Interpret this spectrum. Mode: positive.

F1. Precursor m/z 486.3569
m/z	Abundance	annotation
89.0573	6
143.1059	100	C8H15O2+
144.1091	19
147.1141	9
159.1124	8
218.2262	8
309.1813	7
347.1248	7
368.4454	8
378.2326	6
444.9803	7
469.3007	28
483.1851	7
486.3548	88	C30H48NO4+ (precursor)
Interpretation: Ion formula probably C30H48NO4+. Retention time: 4.2 min.

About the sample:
Sample origin: Homo sapiens
Instrument: maXis
Study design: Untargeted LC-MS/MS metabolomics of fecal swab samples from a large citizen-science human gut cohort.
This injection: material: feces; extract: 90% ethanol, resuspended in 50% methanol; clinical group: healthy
Data set: AmericanGut3K dataset
